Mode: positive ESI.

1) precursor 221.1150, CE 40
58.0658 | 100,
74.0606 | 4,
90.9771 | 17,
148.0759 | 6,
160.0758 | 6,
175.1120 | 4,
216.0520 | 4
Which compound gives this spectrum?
Ion formula probably C11H18NaO3+. Another ion of the same compound would help confirm this. The spectrum may be mixed. Elutes at 6.1 min.

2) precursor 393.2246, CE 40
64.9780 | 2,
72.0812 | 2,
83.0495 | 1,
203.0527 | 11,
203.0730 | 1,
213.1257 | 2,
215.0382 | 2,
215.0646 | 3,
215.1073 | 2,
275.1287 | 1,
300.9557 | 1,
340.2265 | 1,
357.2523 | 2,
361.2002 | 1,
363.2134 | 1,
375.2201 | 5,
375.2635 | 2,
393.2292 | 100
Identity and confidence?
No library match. No formula scored well. Small ions: 83.0495 C5H7O+, 72.0812 C4H10N+. The spectrum may be mixed. Elutes at 6.1 min.

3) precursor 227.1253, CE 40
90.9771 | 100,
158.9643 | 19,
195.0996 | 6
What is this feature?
Ion formula probably C10H20NaO4+. A better scan would help confirm this. Some main peaks are unassigned, so the spectrum may be mixed. The spectrum may be mixed. Elutes at 6.1 min.

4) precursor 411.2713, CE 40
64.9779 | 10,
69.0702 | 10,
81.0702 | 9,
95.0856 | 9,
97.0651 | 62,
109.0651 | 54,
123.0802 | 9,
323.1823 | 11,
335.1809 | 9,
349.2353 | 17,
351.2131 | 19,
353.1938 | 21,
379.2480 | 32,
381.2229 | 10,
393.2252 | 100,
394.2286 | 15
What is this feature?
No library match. No formula scored well. Small ions: 109.0651 C7H9O+, 97.0651 C6H9O+, 95.0856 C7H11+, 81.0702 C6H9+, 69.0702 C5H9+. The spectrum may be mixed. Elutes at 6.1 min.

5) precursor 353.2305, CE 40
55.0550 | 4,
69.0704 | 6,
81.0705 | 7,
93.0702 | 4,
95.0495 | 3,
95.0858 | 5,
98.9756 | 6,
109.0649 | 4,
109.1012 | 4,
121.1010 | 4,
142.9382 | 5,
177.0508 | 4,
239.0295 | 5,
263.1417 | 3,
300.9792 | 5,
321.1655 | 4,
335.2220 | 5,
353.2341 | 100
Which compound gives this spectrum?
Ion formula probably C20H33O5+. A better scan would help confirm this. The spectrum may be mixed. Elutes at 6.1 min.
Fragment ions: 55.0550 C4H7+; 69.0704 C5H9+; 81.0705 C6H9+; 93.0702 C7H9+; 95.0495 C6H7O+; 95.0858 C7H11+; 109.0649 C7H9O+; 109.1012 C8H13+; 121.1010 C9H13+; 335.2220 C20H31O4+ loss of H2O; 353.2341 C20H33O5+ (precursor)

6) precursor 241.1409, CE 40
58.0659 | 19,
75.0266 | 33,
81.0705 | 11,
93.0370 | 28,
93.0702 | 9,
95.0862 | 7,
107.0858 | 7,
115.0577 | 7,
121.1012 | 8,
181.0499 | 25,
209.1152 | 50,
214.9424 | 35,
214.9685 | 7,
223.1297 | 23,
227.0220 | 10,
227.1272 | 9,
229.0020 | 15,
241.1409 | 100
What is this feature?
Ion formula probably C11H22NaO4+. A better scan would help confirm this. The spectrum may be mixed. Elutes at 6.1 min.

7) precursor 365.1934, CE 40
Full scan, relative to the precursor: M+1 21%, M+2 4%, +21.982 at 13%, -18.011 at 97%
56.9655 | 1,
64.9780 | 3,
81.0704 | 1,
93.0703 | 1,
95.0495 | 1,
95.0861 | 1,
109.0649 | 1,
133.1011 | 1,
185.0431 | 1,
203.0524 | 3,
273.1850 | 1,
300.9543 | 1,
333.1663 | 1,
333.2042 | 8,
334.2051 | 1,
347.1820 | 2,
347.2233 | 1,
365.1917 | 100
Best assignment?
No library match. No formula scored well. Small ions: 133.1011 C10H13+, 109.0649 C7H9O+, 95.0861 C7H11+, 95.0495 C6H7O+, 93.0703 C7H9+, 81.0704 C6H9+. Elutes at 6.1 min.

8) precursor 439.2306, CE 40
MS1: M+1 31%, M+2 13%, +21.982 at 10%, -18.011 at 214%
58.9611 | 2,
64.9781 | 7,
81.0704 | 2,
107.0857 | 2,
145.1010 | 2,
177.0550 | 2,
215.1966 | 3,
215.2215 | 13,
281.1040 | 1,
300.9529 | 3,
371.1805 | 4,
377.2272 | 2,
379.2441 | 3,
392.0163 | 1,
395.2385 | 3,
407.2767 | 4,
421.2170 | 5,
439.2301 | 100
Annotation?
Ion formula probably C21H36NaO8+. A better scan would help confirm this. Elutes at 6.1 min.

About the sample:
Organism or sample type: Triticum aestivum
Instrument: Thermo Q Exactive HF-X Orbitrap
Extract: 80% methanol
Method: positive polarity, C18
Material: grain
Strain: Zhengmai 7698
Sample: sample source: wheat grains; chromatography: Reversed phase; Thermo Hypersil GOLD C18 (100 x 2.1mm, 1.9um)
Project: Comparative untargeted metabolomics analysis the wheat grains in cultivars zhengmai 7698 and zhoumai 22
